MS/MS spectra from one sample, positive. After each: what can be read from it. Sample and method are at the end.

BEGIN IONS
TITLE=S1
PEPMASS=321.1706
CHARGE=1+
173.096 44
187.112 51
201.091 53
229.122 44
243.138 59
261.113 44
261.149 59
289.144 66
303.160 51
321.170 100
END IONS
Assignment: C18H25O5+; most likely C18H24O5 as [M+H]+. No structure assigned. It comes off at 4.8 min.
Fragment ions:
173.096 = C12H13O+ (C6H12O4 lost)
187.112 = C13H15O+ (C5H10O4 lost)
201.091 = C13H13O2+ (C5H12O3 lost)
243.138 = C16H19O2+ (C2H6O3 lost)
261.113 = C15H17O4+ (C3H8O lost)
261.149 = C16H21O3+ (C2H4O2 lost)
289.144 = C17H21O4+ (CH4O lost)
303.160 = C18H23O4+ (H2O lost)
321.170 = C18H25O5+ precursor

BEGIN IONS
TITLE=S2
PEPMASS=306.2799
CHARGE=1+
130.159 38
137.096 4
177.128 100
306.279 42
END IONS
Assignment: C20H36NO+; most likely C20H35NO as [M+H]+. No structure assigned. Class: Benzene and substituted derivatives. It comes off at 4.8 min.
Fragment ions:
130.159 = C8H20N+ (C12H16O lost)
137.096 = C9H13O+ (C11H23N lost)
177.128 = C12H17O+ (C8H19N lost)
306.279 = C20H36NO+ precursor
Candidates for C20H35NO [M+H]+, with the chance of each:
0.34 2-tert-butyl-6-[(dibutylamino)methyl]-4-methylphenol, CCCCN(CCCC)Cc1cc(C)cc(C(C)(C)C)c1O
0.04 2-tert-butyl-4-[(dibutylamino)methyl]-6-methylphenol, CCCCN(CCCC)Cc1cc(C)c(O)c(C(C)(C)C)c1
0.62 not listed

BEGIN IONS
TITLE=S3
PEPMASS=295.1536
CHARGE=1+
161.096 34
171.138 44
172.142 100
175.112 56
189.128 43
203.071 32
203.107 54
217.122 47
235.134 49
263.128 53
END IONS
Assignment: Ion formula C16H23O5+; adduct and structure open. It comes off at 4.9 min.
Fragment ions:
161.096 = C11H13O+ (C5H10O4 lost)
171.138 = C10H19O2+ (C6H4O3 lost)
175.112 = C12H15O+ (C4H8O4 lost)
189.128 = C13H17O+ (C3H6O4 lost)
203.107 = C13H15O2+ (C3H8O3 lost)
217.122 = C14H17O2+ (C2H6O3 lost)
235.134 = C14H19O3+ (C2H4O2 lost)
263.128 = C15H19O4+ (CH4O lost)

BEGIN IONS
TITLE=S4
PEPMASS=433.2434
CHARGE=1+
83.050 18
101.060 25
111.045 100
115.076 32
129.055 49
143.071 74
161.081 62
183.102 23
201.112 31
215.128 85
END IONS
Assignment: C21H37O9+; most likely C21H36O9 as [M+H]+. No structure assigned. It comes off at 4.9 min.
Fragment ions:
83.050 = C5H7O+
101.060 = C5H9O2+
111.045 = C6H7O2+
115.076 = C6H11O2+
129.055 = C6H9O3+
143.071 = C7H11O3+
161.081 = C7H13O4+
183.102 = C10H15O3+
215.128 = C11H19O4+

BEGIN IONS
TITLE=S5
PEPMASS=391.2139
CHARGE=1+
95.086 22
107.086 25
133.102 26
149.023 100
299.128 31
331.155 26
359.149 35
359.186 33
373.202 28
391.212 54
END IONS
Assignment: Best ion formula, uncertain: C22H31O6+. This scan alone may not settle the call. It comes off at 4.9 min.
Fragment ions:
95.086 = C7H11+
107.086 = C8H11+
133.102 = C10H13+
149.023 = C8H5O3+
331.155 = C19H23O5+ (C3H8O lost)
359.186 = C21H27O5+ (CH4O lost)
373.202 = C22H29O5+ (H2O lost)
391.212 = C22H31O6+ precursor

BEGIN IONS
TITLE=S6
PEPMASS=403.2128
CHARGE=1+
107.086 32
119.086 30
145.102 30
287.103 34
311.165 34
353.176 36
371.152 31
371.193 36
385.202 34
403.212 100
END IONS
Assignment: Best ion formula, uncertain: C23H31O6+. It comes off at 4.9 min.
Fragment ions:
107.086 = C8H11+
119.086 = C9H11+
145.102 = C11H13+
311.165 = C20H23O3+ (C3H8O3 lost)
353.176 = C22H25O4+ (CH6O2 lost)
385.202 = C23H29O5+ (H2O lost)
403.212 = C23H31O6+ precursor

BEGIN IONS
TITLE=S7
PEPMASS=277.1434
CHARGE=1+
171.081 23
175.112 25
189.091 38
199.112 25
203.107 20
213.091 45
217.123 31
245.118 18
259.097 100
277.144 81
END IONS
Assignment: Ion formula C16H21O4+; adduct and structure open. It comes off at 4.9 min.
Fragment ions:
171.081 = C12H11O+ (C4H10O3 lost)
175.112 = C12H15O+ (C4H6O3 lost)
189.091 = C12H13O2+ (C4H8O2 lost)
199.112 = C14H15O+ (C2H6O3 lost)
203.107 = C13H15O2+ (C3H6O2 lost)
213.091 = C14H13O2+ (C2H8O2 lost)
217.123 = C14H17O2+ (C2H4O2 lost)
245.118 = C15H17O3+ (CH4O lost)
277.144 = C16H21O4+ precursor

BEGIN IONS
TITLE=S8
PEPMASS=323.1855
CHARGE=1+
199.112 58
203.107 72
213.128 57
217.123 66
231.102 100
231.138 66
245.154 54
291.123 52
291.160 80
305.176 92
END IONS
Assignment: Ion formula C18H27O5+; adduct and structure open. It comes off at 4.9 min.
Fragment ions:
203.107 = C13H15O2+ (C5H12O3 lost)
213.128 = C15H17O+ (C3H10O4 lost)
217.123 = C14H17O2+ (C4H10O3 lost)
245.154 = C16H21O2+ (C2H6O3 lost)
291.160 = C17H23O4+ (CH4O lost)
305.176 = C18H25O4+ (H2O lost)

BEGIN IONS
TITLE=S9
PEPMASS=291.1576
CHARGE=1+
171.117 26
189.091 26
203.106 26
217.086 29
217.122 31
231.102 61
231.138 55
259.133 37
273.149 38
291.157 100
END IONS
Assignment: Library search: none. No formula scored well. Precursor loses H2O to 273.149, CH4O to 259.133, C2H4O2 to 231.138. It comes off at 5.0 min.

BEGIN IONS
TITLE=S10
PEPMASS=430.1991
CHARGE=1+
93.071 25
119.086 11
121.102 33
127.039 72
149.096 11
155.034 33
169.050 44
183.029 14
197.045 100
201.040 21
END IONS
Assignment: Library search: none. No formula scored well. By mass alone: 121.102 C9H13+, 119.086 C9H11+, 93.071 C7H9+. It comes off at 5.0 min.

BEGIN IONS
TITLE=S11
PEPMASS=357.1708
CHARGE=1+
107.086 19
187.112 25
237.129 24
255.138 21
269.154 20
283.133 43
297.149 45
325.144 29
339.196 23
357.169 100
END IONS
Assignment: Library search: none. Formula candidates: C21H25O5+ (score 0.85, explains 81%). Assuming C21H25O5+: fragments: 325.144 C20H21O4+, 297.149 C19H21O3+, 283.133 C18H19O3+, 269.154 C18H21O2+, 255.138 C17H19O2+, 237.129 C17H17O+, 187.112 C13H15O+, 107.086 C8H11+. It comes off at 5.0 min.

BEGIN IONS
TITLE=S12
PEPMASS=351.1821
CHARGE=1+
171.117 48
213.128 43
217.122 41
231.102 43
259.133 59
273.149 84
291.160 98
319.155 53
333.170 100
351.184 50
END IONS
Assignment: C19H27O6+; most likely C19H26O6 as [M+H]+. No structure assigned. It comes off at 5.1 min.
Fragment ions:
171.117 = C13H15+ (C6H12O6 lost)
213.128 = C15H17O+ (C4H10O5 lost)
217.122 = C14H17O2+ (C5H10O4 lost)
231.102 = C14H15O3+ (C5H12O3 lost)
273.149 = C17H21O3+ (C2H6O3 lost)
291.160 = C17H23O4+ (C2H4O2 lost)
319.155 = C18H23O5+ (CH4O lost)
333.170 = C19H25O5+ (H2O lost)
351.184 = C19H27O6+ precursor

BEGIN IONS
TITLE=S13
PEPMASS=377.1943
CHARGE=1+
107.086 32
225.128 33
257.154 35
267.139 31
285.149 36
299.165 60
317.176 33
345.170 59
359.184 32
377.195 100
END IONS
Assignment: C21H29O6+; most likely C21H28O6 as [M+H]+. No structure assigned. Class: Prenol lipids. It comes off at 5.1 min.
Fragment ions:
107.086 = C8H11+
225.128 = C16H17O+ (C5H12O5 lost)
257.154 = C17H21O2+ (C4H8O4 lost)
267.139 = C18H19O2+ (C3H10O4 lost)
285.149 = C18H21O3+ (C3H8O3 lost)
299.165 = C19H23O3+ (C2H6O3 lost)
317.176 = C19H25O4+ (C2H4O2 lost)
345.170 = C20H25O5+ (CH4O lost)
377.195 = C21H29O6+ precursor

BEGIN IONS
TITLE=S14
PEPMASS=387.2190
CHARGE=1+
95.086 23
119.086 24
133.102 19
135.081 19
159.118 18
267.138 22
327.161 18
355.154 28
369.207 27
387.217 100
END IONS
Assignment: Best ion formula, uncertain: C23H31O5+. This scan alone may not settle the call. It comes off at 5.1 min.
Fragment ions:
95.086 = C7H11+
119.086 = C9H11+
133.102 = C10H13+
135.081 = C9H11O+
159.118 = C12H15+
267.138 = C18H19O2+ (C5H12O3 lost)
327.161 = C20H23O4+ (C3H8O lost)
369.207 = C23H29O4+ (H2O lost)
387.217 = C23H31O5+ precursor

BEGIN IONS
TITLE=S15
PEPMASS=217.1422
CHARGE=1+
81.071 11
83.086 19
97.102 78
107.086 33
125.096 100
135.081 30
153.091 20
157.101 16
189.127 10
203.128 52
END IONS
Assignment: [M+H]+ of C11H20O4; best candidate, uncertain: Dimethyl azelate, COC(=O)CCCCCCCC(=O)OC. Class: Fatty Acyls. It comes off at 5.2 min.
Fragment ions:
81.071 = C6H9+ (C5H12O4 lost)
83.086 = C6H11+ (C5H10O4 lost)
97.102 = C7H13+ (C4H8O4 lost)
107.086 = C8H11+ (C3H10O4 lost)
125.096 = C8H13O+ (C3H8O3 lost)
135.081 = C9H11O+ (C2H10O3 lost)
153.091 = C9H13O2+ (C2H8O2 lost)
203.128 = C10H19O4+ (CH2 lost)
Candidates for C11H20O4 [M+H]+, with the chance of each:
0.69 Dimethyl azelate, COC(=O)CCCCCCCC(=O)OC
0.04 10-Methoxy-10-oxodecanoic acid, COC(=O)CCCCCCCCC(=O)O
0.27 not listed

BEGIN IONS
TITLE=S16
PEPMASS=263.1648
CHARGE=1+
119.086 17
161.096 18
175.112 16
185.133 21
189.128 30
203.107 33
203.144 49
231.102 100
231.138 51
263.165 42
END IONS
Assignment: Ion formula C16H23O3+; adduct and structure open. It comes off at 5.2 min.
Fragment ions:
119.086 = C9H11+ (C7H12O3 lost)
161.096 = C11H13O+ (C5H10O2 lost)
175.112 = C12H15O+ (C4H8O2 lost)
185.133 = C14H17+ (C2H6O3 lost)
189.128 = C13H17O+ (C3H6O2 lost)
203.107 = C13H15O2+ (C3H8O lost)
203.144 = C14H19O+ (C2H4O2 lost)
263.165 = C16H23O3+ precursor

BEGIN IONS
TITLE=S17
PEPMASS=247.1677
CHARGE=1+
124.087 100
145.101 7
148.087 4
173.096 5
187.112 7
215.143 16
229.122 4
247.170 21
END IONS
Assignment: Ion formula C16H23O2+; adduct and structure open. It comes off at 5.2 min.

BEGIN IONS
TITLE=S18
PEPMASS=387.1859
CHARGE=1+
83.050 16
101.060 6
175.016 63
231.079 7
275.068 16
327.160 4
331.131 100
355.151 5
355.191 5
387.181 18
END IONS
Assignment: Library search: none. No formula scored well. By mass alone: 101.060 C5H9O2+, 83.050 C5H7O+. It comes off at 5.2 min.

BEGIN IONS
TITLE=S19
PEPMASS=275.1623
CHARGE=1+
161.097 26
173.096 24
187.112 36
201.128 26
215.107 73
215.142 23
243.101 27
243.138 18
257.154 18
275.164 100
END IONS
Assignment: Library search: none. No formula scored well. Precursor loses H2O to 257.154, C2H4O2 to 215.142. It comes off at 5.2 min.

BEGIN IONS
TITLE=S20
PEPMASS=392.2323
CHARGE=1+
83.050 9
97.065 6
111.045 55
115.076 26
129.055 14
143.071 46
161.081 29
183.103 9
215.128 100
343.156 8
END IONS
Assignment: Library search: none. No formula scored well. By mass alone: 115.076 C6H11O2+, 111.045 C6H7O2+, 97.065 C6H9O+, 83.050 C5H7O+. It comes off at 5.2 min.

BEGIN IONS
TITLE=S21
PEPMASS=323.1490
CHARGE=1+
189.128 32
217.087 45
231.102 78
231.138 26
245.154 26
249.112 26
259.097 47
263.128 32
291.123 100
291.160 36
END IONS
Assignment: C17H23O6+; most likely C17H22O6 as [M+H]+. No structure assigned. It comes off at 5.3 min.
Fragment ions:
189.128 = C13H17O+ (C4H6O5 lost)
217.087 = C13H13O3+ (C4H10O3 lost)
231.102 = C14H15O3+ (C3H8O3 lost)
245.154 = C16H21O2+ (CH2O4 lost)
259.097 = C15H15O4+ (C2H8O2 lost)
291.123 = C16H19O5+ (CH4O lost)

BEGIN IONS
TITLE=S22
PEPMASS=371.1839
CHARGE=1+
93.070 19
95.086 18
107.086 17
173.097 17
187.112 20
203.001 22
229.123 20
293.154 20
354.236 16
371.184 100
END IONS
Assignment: Best ion formula, uncertain: C20H28NaO5+. This ion alone may not settle the call. It comes off at 5.3 min.
Fragment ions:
93.070 = C7H9+
95.086 = C7H11+
107.086 = C8H11+
173.097 = C12H13O+ (C8H15NaO4 lost)
187.112 = C13H15O+ (C7H13NaO4 lost)
229.123 = C15H17O2+ (C5H11NaO3 lost)
293.154 = C20H21O2+ (H7NaO3 lost)
371.184 = C20H28NaO5+ precursor

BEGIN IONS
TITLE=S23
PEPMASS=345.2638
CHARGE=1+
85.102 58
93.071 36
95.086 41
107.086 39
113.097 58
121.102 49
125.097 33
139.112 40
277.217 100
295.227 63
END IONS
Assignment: A weak lead: FA 18:1;O3 methyl ester, C19H36O5, [M+H]+. It comes off at 5.3 min.
Fragment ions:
85.102 = C6H13+
93.071 = C7H9+
95.086 = C7H11+
107.086 = C8H11+
113.097 = C7H13O+
121.102 = C9H13+
125.097 = C8H13O+
139.112 = C9H15O+
277.217 = C18H29O2+ (CH8O3 lost)
295.227 = C18H31O3+ (CH6O2 lost)

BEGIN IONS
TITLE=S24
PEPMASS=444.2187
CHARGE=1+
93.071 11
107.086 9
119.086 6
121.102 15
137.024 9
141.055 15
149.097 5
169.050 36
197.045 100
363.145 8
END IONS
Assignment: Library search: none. No formula scored well. By mass alone: 149.097 C10H13O+, 121.102 C9H13+, 119.086 C9H11+, 107.086 C8H11+, 93.071 C7H9+. It comes off at 5.3 min.

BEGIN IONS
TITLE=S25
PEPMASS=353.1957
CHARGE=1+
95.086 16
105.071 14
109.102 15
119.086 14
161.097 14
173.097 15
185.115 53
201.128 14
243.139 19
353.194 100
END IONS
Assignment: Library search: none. No formula scored well. By mass alone: 119.086 C9H11+, 109.102 C8H13+, 105.071 C8H9+, 95.086 C7H11+. It comes off at 5.4 min.

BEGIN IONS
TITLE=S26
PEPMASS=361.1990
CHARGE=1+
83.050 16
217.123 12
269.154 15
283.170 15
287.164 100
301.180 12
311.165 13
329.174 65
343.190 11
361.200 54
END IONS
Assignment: Best ion formula, uncertain: C19H30NaO5+. This ion alone may not settle the call. It comes off at 5.4 min.
Fragment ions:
83.050 = C5H7O+
217.123 = C14H17O2+ (C5H13NaO3 lost)
269.154 = C18H21O2+ (CH9NaO3 lost)
283.170 = C19H23O2+ (H7NaO3 lost)
329.174 = C18H26NaO4+ (CH4O lost)
343.190 = C19H28NaO4+ (H2O lost)
361.200 = C19H30NaO5+ precursor

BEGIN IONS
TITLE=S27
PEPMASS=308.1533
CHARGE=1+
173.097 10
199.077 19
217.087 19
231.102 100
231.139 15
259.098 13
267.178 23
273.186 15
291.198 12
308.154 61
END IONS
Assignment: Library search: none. No formula scored well. It comes off at 5.4 min.

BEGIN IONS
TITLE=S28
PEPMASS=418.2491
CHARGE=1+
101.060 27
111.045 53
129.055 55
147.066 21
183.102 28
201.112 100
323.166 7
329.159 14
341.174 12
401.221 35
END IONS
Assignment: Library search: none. No formula scored well. By mass alone: 111.045 C6H7O2+, 101.060 C5H9O2+. It comes off at 5.4 min.

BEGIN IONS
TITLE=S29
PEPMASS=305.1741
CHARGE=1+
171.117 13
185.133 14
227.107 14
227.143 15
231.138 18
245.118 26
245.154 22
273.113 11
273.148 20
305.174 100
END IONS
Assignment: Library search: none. No formula scored well. Precursor loses CH4O to 273.148, C2H4O2 to 245.154. By mass alone: 171.117 C13H15+. It comes off at 5.4 min.

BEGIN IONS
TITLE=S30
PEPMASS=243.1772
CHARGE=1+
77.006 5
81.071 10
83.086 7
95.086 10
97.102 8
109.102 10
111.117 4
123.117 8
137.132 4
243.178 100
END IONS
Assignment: C14H27OS+; most likely C14H26OS as [M+H]+. No structure assigned. It comes off at 5.4 min.
Fragment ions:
77.006 = C2H5OS+ (C12H22 lost)
81.071 = C6H9+ (C8H18OS lost)
83.086 = C6H11+ (C8H16OS lost)
95.086 = C7H11+ (C7H16OS lost)
97.102 = C7H13+ (C7H14OS lost)
109.102 = C8H13+ (C6H14OS lost)
111.117 = C8H15+ (C6H12OS lost)
123.117 = C9H15+ (C5H12OS lost)
137.132 = C10H17+ (C4H10OS lost)
243.178 = C14H27OS+ precursor

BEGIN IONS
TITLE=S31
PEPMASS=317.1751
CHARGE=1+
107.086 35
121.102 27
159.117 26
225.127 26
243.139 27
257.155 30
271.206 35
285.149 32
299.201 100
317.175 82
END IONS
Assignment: Ion formula C19H25O4+; adduct and structure open. It comes off at 5.5 min.
Fragment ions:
107.086 = C8H11+
121.102 = C9H13+ (C10H12O4 lost)
159.117 = C12H15+ (C7H10O4 lost)
225.127 = C16H17O+ (C3H8O3 lost)
243.139 = C16H19O2+ (C3H6O2 lost)
257.155 = C17H21O2+ (C2H4O2 lost)
285.149 = C18H21O3+ (CH4O lost)
317.175 = C19H25O4+ precursor

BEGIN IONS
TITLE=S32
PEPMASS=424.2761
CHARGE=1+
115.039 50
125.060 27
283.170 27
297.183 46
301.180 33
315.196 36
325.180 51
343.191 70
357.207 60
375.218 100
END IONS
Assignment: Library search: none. No formula scored well. By mass alone: 115.039 C5H7O3+. It comes off at 5.5 min.

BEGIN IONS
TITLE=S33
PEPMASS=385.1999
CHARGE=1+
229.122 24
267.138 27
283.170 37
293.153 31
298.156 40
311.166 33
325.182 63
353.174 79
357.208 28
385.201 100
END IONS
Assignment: Best ion formula, uncertain: C23H29O5+. This scan alone may not settle the call. It comes off at 5.6 min.
Fragment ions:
283.170 = C19H23O2+ (C4H6O3 lost)
311.166 = C20H23O3+ (C3H6O2 lost)
325.182 = C21H25O3+ (C2H4O2 lost)
357.208 = C22H29O4+ (CO lost)
385.201 = C23H29O5+ precursor

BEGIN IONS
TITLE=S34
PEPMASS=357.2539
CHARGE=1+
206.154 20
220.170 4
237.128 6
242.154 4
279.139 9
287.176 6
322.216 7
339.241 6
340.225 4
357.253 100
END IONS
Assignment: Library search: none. No formula scored well. It comes off at 5.6 min.

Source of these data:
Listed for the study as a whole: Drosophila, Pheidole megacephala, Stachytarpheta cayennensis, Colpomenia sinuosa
Acquired on: Q Exactive
Preparation in this study: C18 reverse phase LC-MS, Q Exactive, positive electrospray.
Run details: material: seawater dissolved organic matter; method: C18 reverse phase, positive mode, Q Exactive; latitude and longitude as deposited: 21.63 N, 158.04 W; extract: methanol (100%)
Project: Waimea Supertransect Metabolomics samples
